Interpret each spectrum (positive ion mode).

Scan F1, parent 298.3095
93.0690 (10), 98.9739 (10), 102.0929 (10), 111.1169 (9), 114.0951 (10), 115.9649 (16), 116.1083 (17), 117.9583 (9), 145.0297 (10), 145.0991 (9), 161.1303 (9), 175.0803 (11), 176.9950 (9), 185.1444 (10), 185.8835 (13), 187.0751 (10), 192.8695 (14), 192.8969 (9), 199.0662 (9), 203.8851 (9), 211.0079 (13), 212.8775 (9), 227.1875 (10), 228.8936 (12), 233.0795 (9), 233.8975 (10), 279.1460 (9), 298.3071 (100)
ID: Ion formula probably C19H40NO+. RT = 775 s

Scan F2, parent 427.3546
63.0735 (4), 110.1064 (10), 137.0965 (14, C9H13O+), 147.1269 (4), 150.1220 (4), 151.0978 (5), 159.0077 (4), 162.1335 (4), 164.0780 (4), 165.0903 (100, C10H13O2+), 166.0930 (9), 172.9901 (4), 175.0073 (4), 184.8848 (4), 185.0902 (4), 187.0073 (4), 187.1158 (4), 190.9967 (5), 191.1081 (7, C12H15O2+), 203.1067 (4), 205.1225 (7, C13H17O2+), 207.0362 (4), 225.0383 (4), 245.2236 (4), 291.1855 (4), 324.1214 (4), 338.3489 (5), 387.2089 (6)
ID: C29H47O2+; most likely C29H46O2 as [M+H]+. No structure assigned. Class: Prenol lipids. (p = 0.73). RT = 788 s.
Structure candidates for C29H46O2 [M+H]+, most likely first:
- CC(C)=CCCC(C)=CCCC(C)CCCC1(C)CCc2c(C)c(O)c(C)c(C)c2O1 14%
- Cc1c(C)c2c(c(C)c1O)CCC(C)(CCCC(C)CC=CC(C)C=CCC(C)C)O2 4%
- CC(C)=CCCC(C)CCCC(C)=CCCC1(C)CCc2c(C)c(O)c(C)c(C)c2O1 (in silico) 3%
- something else 79%

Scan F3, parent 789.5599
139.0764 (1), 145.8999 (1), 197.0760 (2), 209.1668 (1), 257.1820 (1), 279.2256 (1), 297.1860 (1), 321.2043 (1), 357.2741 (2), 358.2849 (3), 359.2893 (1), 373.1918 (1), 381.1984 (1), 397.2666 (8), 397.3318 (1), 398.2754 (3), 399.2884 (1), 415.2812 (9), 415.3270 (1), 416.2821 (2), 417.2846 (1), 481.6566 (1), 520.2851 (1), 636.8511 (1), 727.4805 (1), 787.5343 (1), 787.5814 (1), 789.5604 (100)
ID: Ion formula probably C48H78NaO7+. This scan alone may not settle the call. RT = 795 s

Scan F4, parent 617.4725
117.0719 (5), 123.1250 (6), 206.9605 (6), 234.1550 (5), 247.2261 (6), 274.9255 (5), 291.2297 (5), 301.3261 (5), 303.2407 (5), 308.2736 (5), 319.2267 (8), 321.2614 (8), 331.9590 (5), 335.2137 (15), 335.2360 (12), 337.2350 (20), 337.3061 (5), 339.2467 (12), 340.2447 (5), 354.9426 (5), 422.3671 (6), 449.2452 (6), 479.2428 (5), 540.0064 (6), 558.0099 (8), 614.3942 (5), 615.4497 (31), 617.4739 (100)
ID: Ion formula probably C36H66NaO6+. This scan alone may not settle the call. RT = 798 s

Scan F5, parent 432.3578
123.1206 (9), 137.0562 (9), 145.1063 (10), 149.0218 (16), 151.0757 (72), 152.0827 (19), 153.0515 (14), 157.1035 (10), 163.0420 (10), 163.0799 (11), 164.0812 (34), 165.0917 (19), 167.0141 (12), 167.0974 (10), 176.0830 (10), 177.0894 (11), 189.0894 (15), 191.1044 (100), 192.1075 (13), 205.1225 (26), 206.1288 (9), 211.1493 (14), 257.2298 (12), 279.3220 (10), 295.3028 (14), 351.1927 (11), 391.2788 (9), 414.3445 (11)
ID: Formula candidates: C26H46N3O2+, score 0.66. If right, neutral C26H45N3O2, [M+H]+. Assuming C26H46N3O2+: fragments: 414.3445 C26H44N3O+, 295.3028 C20H39O+, 211.1493 C16H19+, 205.1225 C13H17O2+, 176.0830 C9H10N3O+, 165.0917 C10H13O2+, 164.0812 C8H10N3O+, 152.0827 C7H10N3O+, 151.0757 C9H11O2+. RT = 812 s

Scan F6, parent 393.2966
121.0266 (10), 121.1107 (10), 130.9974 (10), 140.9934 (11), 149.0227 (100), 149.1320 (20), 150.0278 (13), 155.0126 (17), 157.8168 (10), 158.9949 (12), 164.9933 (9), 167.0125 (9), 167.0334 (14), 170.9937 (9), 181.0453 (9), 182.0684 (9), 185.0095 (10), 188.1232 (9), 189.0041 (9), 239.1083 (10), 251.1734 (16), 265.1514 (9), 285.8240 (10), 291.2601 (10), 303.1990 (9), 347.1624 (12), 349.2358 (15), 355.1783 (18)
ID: Ion formula probably C22H42NaO4+. This scan alone may not settle the call. RT = 814 s

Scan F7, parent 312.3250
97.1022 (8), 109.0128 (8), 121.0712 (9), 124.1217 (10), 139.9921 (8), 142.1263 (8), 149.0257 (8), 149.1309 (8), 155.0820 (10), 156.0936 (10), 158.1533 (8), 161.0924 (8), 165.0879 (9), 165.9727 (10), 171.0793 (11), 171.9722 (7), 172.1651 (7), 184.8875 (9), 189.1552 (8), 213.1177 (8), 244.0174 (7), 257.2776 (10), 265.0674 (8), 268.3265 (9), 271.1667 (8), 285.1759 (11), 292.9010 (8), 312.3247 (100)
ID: Ion formula probably C20H42NO+. This scan alone may not settle the call. RT = 817 s

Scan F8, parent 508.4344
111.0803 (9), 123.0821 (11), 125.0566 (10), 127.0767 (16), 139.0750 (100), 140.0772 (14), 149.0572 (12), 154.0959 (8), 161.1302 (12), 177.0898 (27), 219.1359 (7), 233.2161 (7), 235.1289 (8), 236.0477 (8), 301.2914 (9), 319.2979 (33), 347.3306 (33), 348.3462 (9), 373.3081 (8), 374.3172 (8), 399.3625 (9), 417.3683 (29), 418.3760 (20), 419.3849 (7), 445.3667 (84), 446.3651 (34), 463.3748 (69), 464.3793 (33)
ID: Mass differences fit C2H7N to 463.3748, C3H9NO2 to 417.3683. Fragments with one fitting formula: 123.0821 C8H11O+. RT = 820 s

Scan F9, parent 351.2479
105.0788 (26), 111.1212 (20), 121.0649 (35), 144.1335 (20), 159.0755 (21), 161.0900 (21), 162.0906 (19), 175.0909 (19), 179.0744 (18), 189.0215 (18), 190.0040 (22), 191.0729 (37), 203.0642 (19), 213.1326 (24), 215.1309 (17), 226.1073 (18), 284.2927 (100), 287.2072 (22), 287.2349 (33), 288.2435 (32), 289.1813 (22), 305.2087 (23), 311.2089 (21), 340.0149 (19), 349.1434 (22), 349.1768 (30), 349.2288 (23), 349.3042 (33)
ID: Mass differences fit C2H6O to 305.2087, CH2O2 + H2O to 287.2349. RT = 831 s

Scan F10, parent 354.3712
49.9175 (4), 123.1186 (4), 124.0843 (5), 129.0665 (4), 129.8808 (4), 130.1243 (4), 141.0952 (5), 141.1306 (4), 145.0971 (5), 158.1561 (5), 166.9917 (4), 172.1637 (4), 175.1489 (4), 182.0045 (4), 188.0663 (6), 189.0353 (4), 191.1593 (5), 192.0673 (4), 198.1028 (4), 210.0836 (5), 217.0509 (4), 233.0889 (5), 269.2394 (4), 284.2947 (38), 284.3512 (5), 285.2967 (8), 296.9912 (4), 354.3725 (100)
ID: Ion formula probably C23H48NO+. RT = 832 s

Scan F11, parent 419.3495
111.0391 (4), 114.0654 (2), 125.0584 (9, C7H9O2+), 128.8519 (3), 137.1329 (2), 137.8205 (3), 141.0554 (8, C7H9O3+), 147.0137 (3), 149.0257 (2), 153.0541 (100, C8H9O3+), 154.0560 (15), 155.0614 (4), 160.0019 (2), 167.0767 (3), 169.0160 (3), 187.0697 (2), 193.1014 (2), 209.1064 (3), 243.2170 (2), 253.1178 (2), 295.1438 (2), 309.1903 (4), 319.2231 (3), 365.2414 (10), 366.2689 (2), 371.1709 (2), 417.2964 (2), 419.3478 (9, C27H47O3+ precursor)
ID: C27H47O3+; most likely C27H46O3 as [M+H]+. No structure assigned. This scan alone may not settle the call. (p = 0.71). RT = 855 s

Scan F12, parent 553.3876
109.1124 (3), 137.0655 (4), 151.1150 (3), 166.0240 (4), 184.1046 (3), 238.2210 (4), 263.1949 (6), 263.2550 (4), 278.0742 (3), 300.1059 (4), 300.3091 (3), 304.0928 (5), 313.1795 (100), 313.2283 (5), 314.1833 (20), 315.0497 (4), 315.1776 (10), 351.2299 (4, C22H32NaO2+), 356.9264 (4), 357.0391 (5), 417.4995 (3), 435.0224 (4), 442.0948 (4), 498.3855 (4), 503.2476 (4), 550.3555 (5), 551.3519 (7), 553.3851 (20, C33H54NaO5+ precursor)
ID: Tentatively vitamin e succinate, Cc1c(C)c2c(c(C)c1OC(=O)CCC(=O)O)CCC(C)(CCCC(C)CCCC(C)CCCC(C)C)O2 or a related isomer (C33H54O5, [M+Na]+). This scan alone may not settle the call. (p = 0.54). RT = 863 s.
Structure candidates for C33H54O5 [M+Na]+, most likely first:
- vitamin e succinate, Cc1c(C)c2c(c(C)c1OC(=O)CCC(=O)O)CCC(C)(CCCC(C)CCCC(C)CCCC(C)C)O2 54%
- CC(=O)Oc1c(C)c(C)c2c(c1C)CC(OC(C)=O)C(C)(CCCC(C)CCCC(C)CCCC(C)C)O2 3%
- something else 43%

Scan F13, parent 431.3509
135.0820 (21, C9H11O+), 137.0588 (21, C8H9O2+), 149.0968 (30, C10H13O+), 149.1276 (9), 151.0747 (26, C9H11O2+), 159.1199 (8), 163.1118 (13, C11H15O+), 165.0559 (14, C9H9O3+), 165.0913 (100, C10H13O2+), 166.0947 (11), 167.0693 (33, C9H11O3+), 173.0930 (8), 173.1324 (8, C13H17+), 177.0910 (28, C11H13O2+), 177.1263 (9, C12H17O+), 177.1563 (8), 178.0941 (10), 179.0737 (8), 189.0962 (9), 189.1240 (8), 191.1051 (32, C12H15O2+), 192.1048 (9), 193.0850 (15, C11H13O3+), 203.1029 (10), 205.1193 (12), 206.1234 (9), 207.1006 (12, C12H15O3+), 220.1422 (11)
ID: Ion formula probably C28H47O3+. This scan alone may not settle the call. (p = 0.78). RT = 866 s

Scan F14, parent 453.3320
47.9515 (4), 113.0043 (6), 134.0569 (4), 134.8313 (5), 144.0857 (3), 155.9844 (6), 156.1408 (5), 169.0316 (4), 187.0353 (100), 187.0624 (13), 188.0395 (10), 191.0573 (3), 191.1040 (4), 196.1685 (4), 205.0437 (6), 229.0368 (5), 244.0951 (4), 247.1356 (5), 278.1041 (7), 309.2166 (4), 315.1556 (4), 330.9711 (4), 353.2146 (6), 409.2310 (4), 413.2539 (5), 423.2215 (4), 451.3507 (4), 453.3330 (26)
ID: Ion formula probably C30H45O3+. This scan alone may not settle the call. Some main peaks are unassigned, so the spectrum may be mixed. RT = 866 s

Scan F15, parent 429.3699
109.0982 (12), 132.9842 (8), 135.0811 (9, C9H11O+), 135.1083 (11), 137.0596 (18, C8H9O2+), 139.0727 (11), 149.0948 (17, C10H13O+), 151.0768 (8, C9H11O2+), 159.1162 (9, C12H15+), 163.1082 (17), 165.0894 (100, C10H13O2+), 166.0958 (11), 167.0691 (23), 175.1133 (11, C12H15O+), 177.0906 (11, C11H13O2+), 187.1060 (8), 189.0878 (11), 191.1072 (19, C12H15O2+), 201.1268 (13, C14H17O+), 201.1635 (9, C15H21+), 205.1179 (14), 206.1162 (9), 219.1386 (11, C14H19O2+), 247.1635 (11), 370.3095 (10), 411.3631 (9, C29H47O+), 427.3065 (11), 429.3698 (17, C29H49O2+ precursor)
ID: Ion formula probably C29H49O2+. (p = 0.78). RT = 871 s

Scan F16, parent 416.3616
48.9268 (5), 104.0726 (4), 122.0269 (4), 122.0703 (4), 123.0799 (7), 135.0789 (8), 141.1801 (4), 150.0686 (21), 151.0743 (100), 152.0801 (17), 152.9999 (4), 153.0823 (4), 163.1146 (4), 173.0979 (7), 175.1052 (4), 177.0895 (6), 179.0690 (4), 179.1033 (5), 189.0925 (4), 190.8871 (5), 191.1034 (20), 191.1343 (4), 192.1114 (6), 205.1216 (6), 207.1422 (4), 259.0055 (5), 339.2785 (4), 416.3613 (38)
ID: Formula candidates: C26H46N3O+, score 0.23. RT = 876 s

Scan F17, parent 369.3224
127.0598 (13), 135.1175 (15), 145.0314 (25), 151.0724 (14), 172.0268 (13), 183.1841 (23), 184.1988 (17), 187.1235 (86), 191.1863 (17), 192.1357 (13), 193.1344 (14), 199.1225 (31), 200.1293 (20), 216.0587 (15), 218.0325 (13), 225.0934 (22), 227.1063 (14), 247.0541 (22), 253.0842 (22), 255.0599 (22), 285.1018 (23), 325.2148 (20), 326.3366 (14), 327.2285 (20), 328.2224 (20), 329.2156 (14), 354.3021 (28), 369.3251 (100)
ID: Ion formula probably C25H41N2+. This scan alone may not settle the call. Some main peaks are unassigned, so the spectrum may be mixed. RT = 882 s

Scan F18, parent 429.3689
94.0918 (5), 135.1208 (5), 149.0959 (9, C10H13O+), 159.1191 (6), 161.1023 (7), 163.1098 (39), 164.0829 (11), 164.1092 (6), 165.0913 (100, C10H13O2+), 166.0929 (16), 173.1332 (8, C13H17+), 175.1085 (7), 177.0888 (27), 178.0959 (7), 179.1000 (8), 187.1447 (7), 191.1052 (24, C12H15O2+), 203.1381 (5), 205.1203 (19, C13H17O2+), 215.1528 (7), 216.1376 (6), 219.1348 (17), 219.1676 (7), 233.1517 (6, C15H21O2+), 275.1972 (11), 289.2186 (6, C19H29O2+), 427.2932 (6), 429.3700 (5, C29H49O2+ precursor)
ID: Ion formula probably C29H49O2+. (p = 0.72). RT = 893 s

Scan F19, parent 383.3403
84.0958 (3), 131.0771 (5), 164.1060 (3), 171.0870 (3), 174.1133 (5), 175.1171 (3), 177.0028 (3), 186.1128 (10), 187.1227 (96, C12H15N2+), 188.1253 (14), 198.1194 (3), 199.1177 (7), 200.1251 (5), 201.1340 (7), 213.1418 (5), 213.9021 (3), 214.1403 (3), 214.2424 (3), 234.0637 (3), 241.1691 (3), 269.0237 (3), 299.2352 (3), 356.3219 (3), 368.3199 (16), 371.8259 (3), 378.0651 (3), 381.4118 (3), 383.3404 (100, C26H43N2+ precursor)
ID: Ion formula probably C26H43N2+. This scan alone may not settle the call. (p = 0.71). RT = 908 s

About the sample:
Organism: Homo sapiens
Mass spectrometer: maXis
Study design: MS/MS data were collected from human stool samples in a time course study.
Material: stool
Method: maXis instrument, MS/MS
Title: Human Stool Study from Human Stool
MassIVE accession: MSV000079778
